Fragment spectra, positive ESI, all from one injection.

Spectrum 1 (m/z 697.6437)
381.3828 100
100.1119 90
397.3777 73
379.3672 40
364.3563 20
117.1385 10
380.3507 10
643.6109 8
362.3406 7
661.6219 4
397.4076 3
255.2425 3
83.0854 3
Ion C42H85N2O5+, likely [M+H]+ of C42H84N2O5; structure open. Likely class: Fatty Acyls. Estimated probability 0.79. Elutes at 15.5 min.
Annotated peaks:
  661.6219 C42H81N2O3+ (2 H2O lost)
  397.3777 C24H49N2O2+
  381.3828 C24H49N2O+
  380.3507 C24H46NO2+
  379.3672 C24H47N2O+
  364.3563 C24H46NO+
  362.3406 C24H44NO+
  117.1385 C6H17N2+
  100.1119 C6H14N+
Structure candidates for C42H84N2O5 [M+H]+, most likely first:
  CCCCCCC(O)CCCCCCCCCCC(=O)NCCCCCCNC(=O)CCCCCCCCCCC(O)CCCCCCO (in silico) (0.16)
  not listed (0.84)

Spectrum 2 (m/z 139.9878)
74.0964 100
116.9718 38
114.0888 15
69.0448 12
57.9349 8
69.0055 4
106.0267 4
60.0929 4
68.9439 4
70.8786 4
Not annotated. Elutes at 15.5 min.

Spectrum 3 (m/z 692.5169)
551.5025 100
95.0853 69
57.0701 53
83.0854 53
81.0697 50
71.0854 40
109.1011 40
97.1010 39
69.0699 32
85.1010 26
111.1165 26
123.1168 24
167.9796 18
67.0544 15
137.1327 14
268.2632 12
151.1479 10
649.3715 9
Small ions: 151.1479 C11H19+, 137.1327 C10H17+, 123.1168 C9H15+, 111.1165 C8H15+, 109.1011 C8H13+, 97.1010 C7H13+, 95.0853 C7H11+, 85.1010 C6H13+, 83.0854 C6H11+, 81.0697 C6H9+, 71.0854 C5H11+, 69.0699 C5H9+, 67.0544 C5H7+, 57.0701 C4H9+. Elutes at 15.4 min.

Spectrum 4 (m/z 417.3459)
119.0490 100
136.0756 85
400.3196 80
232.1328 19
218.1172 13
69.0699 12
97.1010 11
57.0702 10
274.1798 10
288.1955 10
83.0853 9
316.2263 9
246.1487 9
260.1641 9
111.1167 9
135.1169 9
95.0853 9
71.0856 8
Mass differences fit NH3 to 400.3196. Small ions: 136.0756 C8H10NO+, 135.1169 C10H15+, 111.1167 C8H15+, 97.1010 C7H13+, 95.0853 C7H11+, 83.0853 C6H11+, 71.0856 C5H11+, 69.0699 C5H9+, 57.0702 C4H9+. Possible markers: 136.0756 (tyrosine immonium). Elutes at 15.3 min.

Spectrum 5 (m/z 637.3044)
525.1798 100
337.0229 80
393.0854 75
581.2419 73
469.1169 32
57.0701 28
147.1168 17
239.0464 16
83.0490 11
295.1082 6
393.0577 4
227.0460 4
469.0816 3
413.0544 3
Tentatively CC(C)(C)c1ccc(OP2(=O)OCC3(CO2)COP(=O)(Oc2ccc(C(C)(C)C)cc2C(C)(C)C)OC3)c(C(C)(C)C)c1 (C33H50O8P2, [M+H]+). Likely class: Organic phosphoric acids and derivatives. Estimated probability 0.65. Elutes at 15.2 min.
Annotated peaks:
  581.2419 C29H43O8P2+ (C4H8 lost)
  525.1798 C25H35O8P2+
  469.1169 C21H27O8P2+
  393.0854 C15H23O8P2+
  337.0229 C11H15O8P2+
  295.1082 C15H20O4P+
  239.0464 C11H12O4P+
  147.1168 C11H15+
  83.0490 C5H7O+
  57.0701 C4H9+
Structure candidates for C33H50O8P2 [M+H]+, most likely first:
  CC(C)(C)c1ccc(OP2(=O)OCC3(CO2)COP(=O)(Oc2ccc(C(C)(C)C)cc2C(C)(C)C)OC3)c(C(C)(C)C)c1 (0.65)
  not listed (0.35)

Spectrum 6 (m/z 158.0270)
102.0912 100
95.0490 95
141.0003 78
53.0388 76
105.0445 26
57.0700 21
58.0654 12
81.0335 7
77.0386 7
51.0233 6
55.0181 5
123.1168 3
[M+H]+ of C6H7NO2S, probably Benzenesulfonamide, NS(=O)(=O)c1ccccc1. Likely class: Benzene and substituted derivatives. Estimated probability 0.76. Elutes at 15.3 min.
Annotated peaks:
  141.0003 C6H5O2S+ (NH3 lost)
  95.0490 C6H7O+ (HNOS lost)
  81.0335 C5H5O+ (CH3NOS lost)
  77.0386 C6H5+ phenyl
  58.0654 C3H8N+ (C3O2S lost)
  55.0181 C3H3O+
  53.0388 C4H5+
  51.0233 C4H3+
Structure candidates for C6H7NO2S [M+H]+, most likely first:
  Benzenesulfonamide, NS(=O)(=O)c1ccccc1 (0.76)
  not listed (0.24)

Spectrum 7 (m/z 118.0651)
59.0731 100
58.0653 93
The ion is C8H8N+. Elutes at 15.3 min.

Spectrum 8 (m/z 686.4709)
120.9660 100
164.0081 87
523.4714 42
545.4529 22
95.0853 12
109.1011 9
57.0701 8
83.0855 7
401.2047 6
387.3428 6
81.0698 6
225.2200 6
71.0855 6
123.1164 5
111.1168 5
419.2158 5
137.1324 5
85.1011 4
The ion is C35H70NNaO8P+. Likely class: Glycerophospholipids. Estimated probability 0.97. Elutes at 15.6 min.
Annotated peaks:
  545.4529 C33H62NaO4+
  523.4714 C33H63O4+
  419.2158 C18H37NaO7P+
  401.2047 C18H35NaO6P+
  225.2200 C15H29O+
  164.0081 C2H8NNaO4P+
  137.1324 C10H17+
  123.1164 C9H15+
  111.1168 C8H15+
  109.1011 C8H13+
  95.0853 C7H11+
  83.0855 C6H11+
  81.0698 C6H9+
  71.0855 C5H11+
  57.0701 C4H9+

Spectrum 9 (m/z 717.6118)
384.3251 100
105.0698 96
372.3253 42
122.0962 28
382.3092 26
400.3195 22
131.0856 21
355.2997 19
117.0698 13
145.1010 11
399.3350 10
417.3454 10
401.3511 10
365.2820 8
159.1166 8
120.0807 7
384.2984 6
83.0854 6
Formula candidates: C44H81N2O5+ (score 0.10, explains 97%). Small ions: 159.1166 C12H15+, 145.1010 C11H13+, 131.0856 C10H11+, 122.0962 C8H12N+, 120.0807 C8H10N+, 117.0698 C9H9+, 105.0698 C8H9+, 83.0854 C6H11+. Elutes at 15.5 min.

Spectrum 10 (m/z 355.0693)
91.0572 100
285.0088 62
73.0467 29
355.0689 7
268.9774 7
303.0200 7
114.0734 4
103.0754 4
Reads as siloxane background ion. May be an in-source fragment. Estimated probability 0.95. Elutes at 15.4 min.

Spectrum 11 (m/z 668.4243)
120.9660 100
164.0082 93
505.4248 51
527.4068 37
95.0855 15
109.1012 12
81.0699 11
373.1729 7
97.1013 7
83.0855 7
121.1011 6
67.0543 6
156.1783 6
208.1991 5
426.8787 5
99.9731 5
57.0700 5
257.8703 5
The ion is C34H64NNaO8P+. Likely class: Glycerophospholipids. Estimated probability 0.99. Elutes at 15.6 min.
Annotated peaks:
  505.4248 C32H57O4+
  164.0082 C2H8NNaO4P+
  121.1011 C9H13+
  109.1012 C8H13+
  97.1013 C7H13+
  95.0855 C7H11+
  83.0855 C6H11+
  81.0699 C6H9+
  67.0543 C5H7+
  57.0700 C4H9+

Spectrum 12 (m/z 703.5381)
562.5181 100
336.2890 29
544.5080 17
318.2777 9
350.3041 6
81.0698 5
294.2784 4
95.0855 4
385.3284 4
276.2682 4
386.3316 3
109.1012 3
Ion C38H76N2O7P+, likely [M+H]+ of C38H75N2O7P; structure open. Estimated probability 0.88. Elutes at 15.5 min.
Annotated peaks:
  562.5181 C36H68NO3+
  544.5080 C36H66NO2+
  350.3041 C22H40NO2+
  336.2890 C21H38NO2+
  294.2784 C19H36NO+
  81.0698 C6H9+

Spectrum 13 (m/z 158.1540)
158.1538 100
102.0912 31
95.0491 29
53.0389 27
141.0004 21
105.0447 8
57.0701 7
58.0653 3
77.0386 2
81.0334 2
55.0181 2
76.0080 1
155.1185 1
Ion C9H20NO+, likely [M+H]+ of C9H19NO; structure open. Estimated probability 0.73. Elutes at 15.1 min.
Annotated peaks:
  158.1538 C9H20NO+ precursor
  102.0912 C5H12NO+ (C4H8 lost)
  58.0653 C3H8N+
  57.0701 C4H9+
  55.0181 C3H3O+
  53.0389 C4H5+

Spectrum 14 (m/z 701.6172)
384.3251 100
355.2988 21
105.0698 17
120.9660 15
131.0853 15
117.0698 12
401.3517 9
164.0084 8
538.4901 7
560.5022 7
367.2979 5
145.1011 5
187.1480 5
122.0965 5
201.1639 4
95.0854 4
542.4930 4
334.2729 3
Ion formula probably C44H81N2O4+. Estimated probability 0.67. Elutes at 15.5 min.
Annotated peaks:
  560.5022 C36H66NO3+
  401.3517 C26H45N2O+
  384.3251 C26H42NO+
  355.2988 C25H39O+
  201.1639 C15H21+
  187.1480 C14H19+
  145.1011 C11H13+
  131.0853 C10H11+
  122.0965 C8H12N+
  117.0698 C9H9+
  105.0698 C8H9+
Structure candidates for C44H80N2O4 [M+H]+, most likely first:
  CCCCCCC(O)CCCCCCCCCCC(=O)NCc1cccc(CNC(=O)CCCCCCCCCCC(O)CCCCCC)c1 (0.51)
  not listed (0.49)

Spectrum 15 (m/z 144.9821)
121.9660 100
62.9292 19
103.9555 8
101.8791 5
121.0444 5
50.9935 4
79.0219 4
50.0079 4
Reads as inorganic or metal-containing ion. Estimated probability 0.80. Elutes at 15.2 min.

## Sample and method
Organism: Bacteroides thetaiotaomicron
Study design: Gut bacterium Bacteroides thetaiotaomicron was grown with alkyne-labelled palmitic acid to trace its sphingolipids to mouse host tissues. Wild-type and a sphingolipid-null mutant were compared for lipid transfer and effects on skin. These runs are bacterial culture MS analyses with isotope-labelled and alkyne-labelled precursors.
Strain: VPI-5482
Method: positive mode, data-dependent MS2
Genotype: wild type
Treatment: alkyne palmitic acid
Data set: Labeled B. thetaiotaomicron sphingolipids and host systems
Repository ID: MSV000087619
